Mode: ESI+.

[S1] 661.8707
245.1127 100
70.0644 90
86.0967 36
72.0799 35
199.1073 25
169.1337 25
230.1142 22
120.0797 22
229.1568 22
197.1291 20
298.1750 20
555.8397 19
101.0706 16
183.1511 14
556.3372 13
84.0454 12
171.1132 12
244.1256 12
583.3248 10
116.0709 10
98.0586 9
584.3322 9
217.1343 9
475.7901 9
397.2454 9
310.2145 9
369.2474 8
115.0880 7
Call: By mass alone: 171.1132 C8H15N2O2+, 169.1337 C9H17N2O+, 116.0709 C5H10NO2+, 101.0706 C4H9N2O+, 86.0967 C5H12N+. Eluted at 615 s.

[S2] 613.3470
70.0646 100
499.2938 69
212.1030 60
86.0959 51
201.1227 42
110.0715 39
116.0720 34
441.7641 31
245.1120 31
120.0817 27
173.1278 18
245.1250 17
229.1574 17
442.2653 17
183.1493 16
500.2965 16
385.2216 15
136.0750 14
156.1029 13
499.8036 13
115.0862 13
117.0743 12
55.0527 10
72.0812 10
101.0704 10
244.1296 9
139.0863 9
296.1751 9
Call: By mass alone: 115.0862 C5H11N2O+, 110.0715 C5H8N3+, 101.0704 C4H9N2O+, 72.0812 C4H10N+, 70.0646 C4H8N+. Eluted at 615 s.

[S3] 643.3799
70.0648 100 C4H8N+
342.2392 50 C17H32N3O4+
155.0817 50 C7H11N2O2+
211.1445 49 C11H19N2O2+
183.1493 37 C10H19N2O+
127.0867 35 C6H11N2O+
120.0811 13 C8H10N+
86.0963 12 C5H12N+
284.1401 12 C16H18N3O2+
343.2431 9
229.1550 8 C11H21N2O3+
302.1506 8 C16H20N3O3+
245.1865 8 C12H25N2O3+
643.3806 7 C33H51N6O7+ (precursor)
399.2043 7
212.1466 6
72.0805 5 C4H10N+
484.2897 5
184.1519 5
489.3068 5 C26H41N4O5+
274.1546 4 C15H20N3O2+
512.2855 4
230.1139 4
217.1341 4
156.0847 4
Call: [M+H]+ of C33H50N6O7; a weak lead is CCC(C)C(NC(=O)C1CCCN1C(=O)C(Cc1ccccc1)NC(=O)C1CCCN1C(=O)CN)C(=O)NC(CC(C)C)C(=O)O or something close to it. Likely class: Polypeptides. Eluted at 615 s.
Chance of each structure for C33H50N6O7 [M+H]+: CCC(C)C(NC(=O)C(NC(=O)C1CCCN1C(=O)C(Cc1ccccc1)NC(=O)C1CCCN1C(=O)CN)C(C)CC)C(=O)O: 0.20; CCC(C)C(NC(=O)C1CCCN1C(=O)C(Cc1ccccc1)NC(=O)C1CCCN1C(=O)CN)C(=O)NC(CC(C)C)C(=O)O: 0.08; none of these: 0.72

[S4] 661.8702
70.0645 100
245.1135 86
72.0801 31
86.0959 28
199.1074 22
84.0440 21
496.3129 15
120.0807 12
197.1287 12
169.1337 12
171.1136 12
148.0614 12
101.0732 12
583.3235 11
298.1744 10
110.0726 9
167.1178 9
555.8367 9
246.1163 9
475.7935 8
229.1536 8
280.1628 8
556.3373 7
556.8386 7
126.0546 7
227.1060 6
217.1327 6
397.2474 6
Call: By mass alone: 171.1136 C8H15N2O2+, 169.1337 C9H17N2O+, 167.1178 C9H15N2O+, 120.0807 C8H10N+, 84.0440 C4H6NO+. Eluted at 615 s.

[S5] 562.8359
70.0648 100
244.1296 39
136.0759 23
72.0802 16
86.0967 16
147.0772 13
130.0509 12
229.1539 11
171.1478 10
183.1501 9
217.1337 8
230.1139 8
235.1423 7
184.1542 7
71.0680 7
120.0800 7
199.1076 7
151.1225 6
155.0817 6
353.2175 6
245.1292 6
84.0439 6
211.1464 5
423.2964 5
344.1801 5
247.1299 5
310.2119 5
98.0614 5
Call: By mass alone: 155.0817 C7H11N2O2+, 147.0772 C5H11N2O3+, 136.0759 C8H10NO+, 86.0967 C5H12N+, 84.0439 C4H6NO+, 70.0648 C4H8N+. Eluted at 616 s.

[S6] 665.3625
70.0645 100 C4H8N+
665.3611 61 C33H50N6NaO7+ (precursor)
86.0961 28 C5H12N+
120.0815 14 C8H10N+
72.0802 13 C4H10N+
230.1157 10 C12H17NNaO2+
229.1540 8
84.0467 7
552.2775 7
136.0757 6 C8H10NO+
579.2483 6
183.1501 6 C10H19N2O+
127.0881 6
160.0767 6 C10H10NO+
246.1131 6 C14H16NO3+
217.1350 6
663.3228 6
203.1021 5
137.0777 5
197.1323 5 C15H17+
138.0548 5 C7H8NO2+
169.0745 5 C9H10N2Na+
296.1406 5
245.1314 5
433.7372 4
87.0984 4
171.1500 4 C9H19N2O+
630.7281 4
Call: Ion formula probably C33H50N6NaO7+. Another ion of the same compound would help confirm this. Eluted at 616 s.

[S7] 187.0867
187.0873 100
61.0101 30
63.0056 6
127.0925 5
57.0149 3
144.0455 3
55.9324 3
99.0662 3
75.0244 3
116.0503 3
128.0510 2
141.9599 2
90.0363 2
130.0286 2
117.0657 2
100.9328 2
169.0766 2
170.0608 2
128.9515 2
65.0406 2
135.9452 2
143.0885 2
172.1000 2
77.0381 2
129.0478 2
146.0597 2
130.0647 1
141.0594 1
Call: Ion C11H11N2O+, likely [M+H]+ of C11H10N2O; structure open. Eluted at 616 s.

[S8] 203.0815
185.0712 100 C11H9N2O+
203.0820 42 C11H11N2O2+ (precursor)
186.0740 29
130.0646 12 C9H8N+
51.0228 8 C4H3+
82.0291 7 C4H4NO+
103.0535 6 C8H7+
129.0456 6 C8H5N2+
97.0268 6
132.0432 5
130.0399 5
156.0693 5
84.9605 4
81.0680 4
77.0437 3
184.9870 3
Call: Likely Vasicinone, O=c1c2ccccc2nc2n1CCC2O (C11H10N2O2, [M+H]+). Likely class: Diazanaphthalenes. A better scan would help confirm this. Eluted at 616 s.
Chance of each structure for C11H10N2O2 [M+H]+: Vasicinone, O=c1c2ccccc2nc2n1CCC2O: 0.83; none of these: 0.17

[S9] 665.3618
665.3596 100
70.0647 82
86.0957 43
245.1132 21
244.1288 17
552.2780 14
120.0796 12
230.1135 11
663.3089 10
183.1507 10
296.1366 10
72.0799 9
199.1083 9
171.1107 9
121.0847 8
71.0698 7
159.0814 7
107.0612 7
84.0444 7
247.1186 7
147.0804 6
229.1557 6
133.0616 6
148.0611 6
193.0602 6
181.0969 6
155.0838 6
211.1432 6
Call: By mass alone: 84.0444 C4H6NO+, 70.0647 C4H8N+. Eluted at 616 s.

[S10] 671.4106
70.0647 100 C4H8N+
473.2759 100 C25H37N4O5+
245.1142 32
120.0809 31 C8H10N+
474.2797 27
72.0802 25 C4H10N+
98.0601 13 C5H8NO+
199.1440 11 C10H19N2O2+
376.2239 11 C20H30N3O4+
86.0961 8 C5H12N+
126.0547 6 C6H8NO2+
217.1335 6 C13H17N2O+
171.1492 6 C9H19N2O+
296.1990 5
199.1087 5 C9H15N2O3+
71.0680 5
246.1172 5
171.1131 5 C8H15N2O2+
197.1279 4 C10H17N2O2+
298.1761 4
211.1436 3
169.1334 3
195.1144 3
583.3211 3
Call: Ion formula probably C35H55N6O7+. Eluted at 616 s.
Chance of each structure for C35H54N6O7 [M+H]+: CC(C)CC(NC(=O)C(Cc1ccccc1)NC(=O)C1CCCN1C(=O)C1CCCN1C(=O)C(NC(=O)C(N)C(C)C)C(C)C)C(=O)O: 0.13; none of these: 0.87

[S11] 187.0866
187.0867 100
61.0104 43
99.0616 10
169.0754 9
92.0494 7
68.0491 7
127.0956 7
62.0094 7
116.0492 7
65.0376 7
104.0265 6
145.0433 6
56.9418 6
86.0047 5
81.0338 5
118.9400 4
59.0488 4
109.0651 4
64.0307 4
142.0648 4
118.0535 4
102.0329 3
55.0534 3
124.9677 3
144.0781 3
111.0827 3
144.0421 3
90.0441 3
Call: Ion C11H11N2O+, likely [M+H]+ of C11H10N2O; structure open. Eluted at 616 s.

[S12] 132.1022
86.0958 100 C5H12N+
90.9773 18
57.0559 10
68.9524 10
56.0500 10 C3H6N+
69.0686 9
114.0936 8
118.9843 7
62.9816 4
Call: Ion C6H14NO2+, likely [M+H]+ of C6H13NO2; structure open. Likely class: Carboxylic acids and derivatives. A better scan would help confirm this. Eluted at 617 s.
Chance of each structure for C6H13NO2 [M+H]+: Isoleucine, CCC(C)C(N)C(=O)O: 0.26; Leucine, CC(C)CC(N)C(=O)O: 0.07; Norleucine, CCCCC(N)C(=O)O: 0.06; none of these: 0.61

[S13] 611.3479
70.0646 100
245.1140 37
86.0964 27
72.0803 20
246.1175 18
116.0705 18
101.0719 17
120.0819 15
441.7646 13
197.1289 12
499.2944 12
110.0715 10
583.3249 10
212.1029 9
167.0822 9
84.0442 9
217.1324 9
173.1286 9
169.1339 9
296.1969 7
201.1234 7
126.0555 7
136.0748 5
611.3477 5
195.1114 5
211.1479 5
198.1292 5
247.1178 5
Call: By mass alone: 173.1286 C8H17N2O2+, 169.1339 C9H17N2O+, 167.0822 C8H11N2O2+, 126.0555 C6H8NO2+, 116.0705 C5H10NO2+, 110.0715 C5H8N3+, 86.0964 C5H12N+, 84.0442 C4H6NO+, 72.0803 C4H10N+, 70.0646 C4H8N+. Eluted at 617 s.

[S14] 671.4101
70.0648 100 C4H8N+
473.2752 81 C25H37N4O5+
120.0811 29 C8H10N+
245.1140 28
72.0803 22 C4H10N+
474.2791 19
98.0600 14 C5H8NO+
86.0960 11 C5H12N+
171.1496 8 C9H19N2O+
199.1441 7 C10H19N2O2+
171.1127 7 C8H15N2O2+
376.2242 6 C20H30N3O4+
197.1295 6 C10H17N2O2+
475.2813 5
217.1343 5 C13H17N2O+
126.0555 5 C6H8NO2+
101.0709 5 C4H9N2O+
195.1138 4 C10H15N2O2+
298.1755 4 C14H24N3O4+
169.1339 4 C9H17N2O+
397.2437 4
342.1844 4
583.3245 4
121.0834 4
84.0445 3
296.1974 3
199.1062 3
246.1174 3
Call: Ion formula probably C35H55N6O7+. Eluted at 617 s.
Chance of each structure for C35H54N6O7 [M+H]+: CC(C)CC(NC(=O)C(Cc1ccccc1)NC(=O)C1CCCN1C(=O)C1CCCN1C(=O)C(NC(=O)C(N)C(C)C)C(C)C)C(=O)O: 0.13; none of these: 0.87

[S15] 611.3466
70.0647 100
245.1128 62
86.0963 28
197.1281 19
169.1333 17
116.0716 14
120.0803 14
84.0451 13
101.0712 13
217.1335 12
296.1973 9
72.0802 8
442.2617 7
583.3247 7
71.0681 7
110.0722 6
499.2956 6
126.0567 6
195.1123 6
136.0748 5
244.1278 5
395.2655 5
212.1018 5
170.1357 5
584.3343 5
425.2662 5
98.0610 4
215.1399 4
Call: Candidate ion formulas, none certain: C31H44FN8O4+ 0.86. Top candidate: [M+H]+ of C31H43FN8O4. If C31H44FN8O4+: assigned ions: 584.3343 C30H43FN7O4+, 395.2655 C20H35N4O4+, 217.1335 C13H17N2O+, 215.1399 C10H19N2O3+, 169.1333 C9H17N2O+, 126.0567 C3H9FNO3+, 120.0803 C8H10N+, 116.0716 C5H10NO2+, 101.0712 C4H9N2O+, 98.0610 C5H8NO+, 86.0963 C5H12N+, 84.0451 C4H6NO+, 72.0802 C4H10N+, 70.0647 C4H8N+. Eluted at 617 s.

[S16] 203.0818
185.0717 100 C11H9N2O+
203.0818 29 C11H11N2O2+ (precursor)
84.9625 17
130.0621 12
186.0740 12
160.0749 10
77.0383 9 C6H5+
90.0472 9
65.0383 8 C5H5+
104.0489 8 C7H6N+
115.0565 8
61.0089 7
145.0390 7 C8H5N2O+
131.0481 7
54.0346 7 C3H4N+
109.1026 7
134.9589 7
158.0624 7
184.0631 7
84.0814 7
117.0678 6
68.0135 6 C3H2NO+
109.0669 6
128.0473 6
175.0529 5
Call: [M+H]+ of C11H10N2O2; a weak lead is Vasicinone, O=c1c2ccccc2nc2n1CCC2O or something close to it. Eluted at 617 s.
Chance of each structure for C11H10N2O2 [M+H]+: Vasicinone, O=c1c2ccccc2nc2n1CCC2O: 0.47; none of these: 0.53

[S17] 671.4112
70.0647 100 C4H8N+
473.2758 68 C25H37N4O5+
245.1148 28 C11H13N6O+
120.0815 24 C8H10N+
72.0807 18 C4H10N+
474.2784 16
86.0959 12 C5H12N+
98.0604 10 C5H8NO+
376.2235 8 C20H30N3O4+
199.1086 7 C9H15N2O3+
169.1326 6
217.1328 6
199.1440 6 C10H19N2O2+
171.1130 5 C8H15N2O2+
101.0711 5 C4H9N2O+
298.1786 5
342.1812 5 C19H24N3O3+
229.1561 5
126.0565 4
246.1157 4
71.0687 4
171.1496 4 C9H19N2O+
583.3248 3
121.0843 3
475.2823 3
Call: Ion formula probably C35H55N6O7+. Eluted at 618 s.
Chance of each structure for C35H54N6O7 [M+H]+: CC(C)CC(NC(=O)C(Cc1ccccc1)NC(=O)C1CCCN1C(=O)C1CCCN1C(=O)C(NC(=O)C(N)C(C)C)C(C)C)C(=O)O: 0.13; none of these: 0.87

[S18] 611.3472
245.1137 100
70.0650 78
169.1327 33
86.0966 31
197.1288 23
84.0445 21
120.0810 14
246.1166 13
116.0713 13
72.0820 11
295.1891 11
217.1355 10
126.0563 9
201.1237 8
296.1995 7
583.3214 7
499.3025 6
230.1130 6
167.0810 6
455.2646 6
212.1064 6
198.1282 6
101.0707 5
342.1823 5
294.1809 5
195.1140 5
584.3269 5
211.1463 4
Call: By mass alone: 120.0810 C8H10N+, 116.0713 C5H10NO2+, 101.0707 C4H9N2O+, 86.0966 C5H12N+, 84.0445 C4H6NO+, 70.0650 C4H8N+. Eluted at 618 s.

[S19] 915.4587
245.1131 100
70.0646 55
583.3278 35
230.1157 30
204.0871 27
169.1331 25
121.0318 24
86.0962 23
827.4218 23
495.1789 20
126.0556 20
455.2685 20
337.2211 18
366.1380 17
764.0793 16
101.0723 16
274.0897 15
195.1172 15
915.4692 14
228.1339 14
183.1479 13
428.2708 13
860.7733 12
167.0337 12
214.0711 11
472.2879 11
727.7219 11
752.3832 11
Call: By mass alone: 126.0556 C6H8NO2+, 86.0962 C5H12N+, 70.0646 C4H8N+. Eluted at 618 s.

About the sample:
Source: Pseudomonas aeruginosa
Mass spectrometer: timsTOF Pro
Sample: extract: methanol; medium: LB medium; method: reversed-phase C18 LC-MS, ESI positive, timsTOF Pro; material: bacterial cell pellet; strain: isolate CH2706; time: grown to OD600 about 2
Data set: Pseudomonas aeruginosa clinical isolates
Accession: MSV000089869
